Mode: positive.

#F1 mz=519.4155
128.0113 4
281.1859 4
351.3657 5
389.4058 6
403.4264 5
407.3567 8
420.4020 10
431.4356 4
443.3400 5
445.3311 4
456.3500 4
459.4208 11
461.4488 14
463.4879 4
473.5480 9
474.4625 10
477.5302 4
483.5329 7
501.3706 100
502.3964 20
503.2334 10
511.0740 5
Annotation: Ion formula probably C31H55N2O4+. Much of the strong signal is not assigned to this ion. tR 75.3 min.

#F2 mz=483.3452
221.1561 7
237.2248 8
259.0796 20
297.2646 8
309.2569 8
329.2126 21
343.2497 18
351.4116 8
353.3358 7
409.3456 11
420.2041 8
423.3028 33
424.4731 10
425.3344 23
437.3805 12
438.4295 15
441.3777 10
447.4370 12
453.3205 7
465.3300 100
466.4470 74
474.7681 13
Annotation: Ion formula C29H48NaO4+; adduct and structure open. Another ion of the same compound would help confirm this. tR 79.2 min.

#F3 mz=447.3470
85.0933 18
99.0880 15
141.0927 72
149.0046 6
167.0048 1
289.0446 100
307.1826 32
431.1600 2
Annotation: Ion formula probably C28H47O4+. Much of the strong signal is not assigned to this ion. tR 76.7 min.

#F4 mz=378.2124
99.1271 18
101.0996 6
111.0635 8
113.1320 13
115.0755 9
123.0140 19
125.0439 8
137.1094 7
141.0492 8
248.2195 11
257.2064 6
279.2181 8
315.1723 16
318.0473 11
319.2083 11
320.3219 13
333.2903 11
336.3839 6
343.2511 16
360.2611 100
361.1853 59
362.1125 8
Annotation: Small ions: 115.0755 C6H11O2+, 113.1320 C8H17+. tR 76.4 min.

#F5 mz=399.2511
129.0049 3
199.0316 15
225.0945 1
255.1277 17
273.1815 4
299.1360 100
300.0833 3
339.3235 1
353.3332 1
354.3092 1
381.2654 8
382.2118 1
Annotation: Ion formula C18H40O7P+; adduct and structure open. A better scan would help confirm this. Much of the strong signal is not assigned to this ion. tR 75.3 min.

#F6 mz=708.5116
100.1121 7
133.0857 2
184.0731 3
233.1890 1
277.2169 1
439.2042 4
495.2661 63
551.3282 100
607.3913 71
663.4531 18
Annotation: Neutral losses: C2H7N to 663.4531. Small ions: 100.1121 C6H14N+. Tentative formulas, best first: C44H71NO4P+, score 0.10. tR 73.7 min.

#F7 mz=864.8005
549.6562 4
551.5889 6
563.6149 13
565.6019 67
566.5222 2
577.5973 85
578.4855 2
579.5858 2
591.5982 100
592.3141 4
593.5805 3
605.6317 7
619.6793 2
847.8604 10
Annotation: Ion formula C54H106NO6+; adduct and structure open. A better scan would help confirm this. tR 71.3 min.

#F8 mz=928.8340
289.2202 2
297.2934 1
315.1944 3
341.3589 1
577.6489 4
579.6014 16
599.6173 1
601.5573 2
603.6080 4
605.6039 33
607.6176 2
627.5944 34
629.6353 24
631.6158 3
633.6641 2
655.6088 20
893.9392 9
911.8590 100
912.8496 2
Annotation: Ion formula probably C59H110NO6+. Much of the strong signal is not assigned to this ion. tR 71.5 min.

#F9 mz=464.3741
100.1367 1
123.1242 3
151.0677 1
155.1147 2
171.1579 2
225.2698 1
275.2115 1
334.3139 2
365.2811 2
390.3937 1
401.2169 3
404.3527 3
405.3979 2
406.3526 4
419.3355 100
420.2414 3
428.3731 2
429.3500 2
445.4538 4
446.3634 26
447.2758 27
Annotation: Ion formula probably C28H50NO4+. A better scan would help confirm this. tR 74.7 min.

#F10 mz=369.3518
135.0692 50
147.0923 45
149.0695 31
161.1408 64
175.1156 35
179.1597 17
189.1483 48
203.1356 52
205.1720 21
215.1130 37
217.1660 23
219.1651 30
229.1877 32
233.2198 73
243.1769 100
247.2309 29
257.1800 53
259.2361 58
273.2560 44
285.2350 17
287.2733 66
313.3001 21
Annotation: Ion formula C27H45+; adduct and structure open. A better scan would help confirm this. Much of the strong signal is not assigned to this ion. tR 72.9 min.

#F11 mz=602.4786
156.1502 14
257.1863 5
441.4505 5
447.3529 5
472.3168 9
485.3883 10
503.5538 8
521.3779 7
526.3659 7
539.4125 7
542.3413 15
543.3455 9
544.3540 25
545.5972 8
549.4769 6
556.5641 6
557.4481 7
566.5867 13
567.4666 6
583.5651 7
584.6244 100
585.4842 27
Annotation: Ion formula probably C37H64NO5+. tR 77.0 min.

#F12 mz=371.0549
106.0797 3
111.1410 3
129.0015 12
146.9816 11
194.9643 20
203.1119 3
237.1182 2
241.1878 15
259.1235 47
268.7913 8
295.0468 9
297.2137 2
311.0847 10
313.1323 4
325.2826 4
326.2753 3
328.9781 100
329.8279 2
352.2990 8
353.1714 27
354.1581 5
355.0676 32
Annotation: Reads as metal adduct ion. A better scan would help confirm this. Estimated probability 0.73. tR 74.3 min.

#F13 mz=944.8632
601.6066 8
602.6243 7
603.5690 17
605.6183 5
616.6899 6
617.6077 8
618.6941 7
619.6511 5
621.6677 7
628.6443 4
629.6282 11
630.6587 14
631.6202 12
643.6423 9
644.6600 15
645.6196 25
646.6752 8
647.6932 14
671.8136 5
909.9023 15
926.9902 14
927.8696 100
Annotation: Ion formula probably C60H114NO6+. tR 71.5 min.

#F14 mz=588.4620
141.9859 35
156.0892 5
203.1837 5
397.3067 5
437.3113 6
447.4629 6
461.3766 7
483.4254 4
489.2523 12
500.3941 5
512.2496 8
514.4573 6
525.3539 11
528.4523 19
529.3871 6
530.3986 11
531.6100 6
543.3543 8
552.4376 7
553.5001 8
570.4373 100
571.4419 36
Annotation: Ion formula probably C36H62NO5+. tR 75.1 min.

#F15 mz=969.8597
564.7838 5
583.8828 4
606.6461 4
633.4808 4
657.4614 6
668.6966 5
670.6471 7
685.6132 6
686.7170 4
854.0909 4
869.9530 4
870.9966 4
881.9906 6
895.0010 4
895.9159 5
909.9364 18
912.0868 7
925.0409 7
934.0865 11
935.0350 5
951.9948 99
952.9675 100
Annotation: Ion formula probably C61H113N2O6+. Another ion of the same compound would help confirm this. Much of the strong signal is not assigned to this ion. tR 71.3 min.

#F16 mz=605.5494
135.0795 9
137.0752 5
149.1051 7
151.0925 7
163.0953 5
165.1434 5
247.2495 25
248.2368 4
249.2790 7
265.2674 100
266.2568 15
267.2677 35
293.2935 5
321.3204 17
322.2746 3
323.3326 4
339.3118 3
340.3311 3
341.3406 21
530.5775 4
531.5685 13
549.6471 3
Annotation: Ion formula C39H73O4+; adduct and structure open. A better scan would help confirm this. tR 71.7 min.

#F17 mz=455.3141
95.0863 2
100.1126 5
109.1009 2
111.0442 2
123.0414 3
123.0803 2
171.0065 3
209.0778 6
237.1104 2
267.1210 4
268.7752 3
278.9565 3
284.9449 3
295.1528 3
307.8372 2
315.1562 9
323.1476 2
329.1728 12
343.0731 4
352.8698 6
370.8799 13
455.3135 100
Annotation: Ion formula probably C27H44NaO4+. tR 81.0 min.

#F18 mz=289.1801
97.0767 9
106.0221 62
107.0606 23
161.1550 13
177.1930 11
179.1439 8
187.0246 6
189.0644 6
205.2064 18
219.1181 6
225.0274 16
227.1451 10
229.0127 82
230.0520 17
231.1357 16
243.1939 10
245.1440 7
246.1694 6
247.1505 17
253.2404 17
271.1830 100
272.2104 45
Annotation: Small ions: 97.0767 C5H9N2+. tR 80.6 min.

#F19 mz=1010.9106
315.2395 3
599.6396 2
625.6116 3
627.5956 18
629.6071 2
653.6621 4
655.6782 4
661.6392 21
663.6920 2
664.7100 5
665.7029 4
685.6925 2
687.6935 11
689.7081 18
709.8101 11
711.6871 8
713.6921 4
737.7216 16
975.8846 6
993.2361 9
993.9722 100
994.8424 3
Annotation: Ion formula probably C65H120NO6+. Much of the strong signal is not assigned to this ion. tR 72.8 min.

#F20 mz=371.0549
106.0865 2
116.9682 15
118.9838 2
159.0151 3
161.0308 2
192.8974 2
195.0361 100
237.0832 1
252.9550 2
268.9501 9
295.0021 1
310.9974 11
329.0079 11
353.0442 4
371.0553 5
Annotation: Reads as metal adduct ion. Estimated probability 0.78. tR 75.4 min.

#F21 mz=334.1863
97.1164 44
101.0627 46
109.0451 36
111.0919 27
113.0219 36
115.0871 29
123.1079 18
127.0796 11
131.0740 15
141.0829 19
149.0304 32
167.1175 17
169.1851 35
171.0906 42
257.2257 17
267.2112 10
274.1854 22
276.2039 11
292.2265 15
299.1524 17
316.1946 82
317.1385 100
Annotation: Small ions: 115.0871 C5H11N2O+, 111.0919 C6H11N2+. tR 81.3 min.

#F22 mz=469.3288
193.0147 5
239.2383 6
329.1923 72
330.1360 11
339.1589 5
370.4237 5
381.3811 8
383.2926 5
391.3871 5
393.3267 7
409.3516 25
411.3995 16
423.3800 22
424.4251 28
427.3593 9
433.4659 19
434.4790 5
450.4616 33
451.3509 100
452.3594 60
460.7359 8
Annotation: Ion formula probably C28H46NaO4+. Another ion of the same compound would help confirm this. tR 74.0 min.

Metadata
Sample origin: Mus musculus
Acquired on: LTQ Orbitrap Velos Pro
Preparation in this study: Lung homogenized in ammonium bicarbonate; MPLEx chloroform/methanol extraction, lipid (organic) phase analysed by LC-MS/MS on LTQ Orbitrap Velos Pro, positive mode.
This injection: material: lung; method: lipidomics LC-MS/MS positive mode, LTQ Orbitrap Velos Pro; treatment: mock inoculation (PBS); time: 7 days
Title: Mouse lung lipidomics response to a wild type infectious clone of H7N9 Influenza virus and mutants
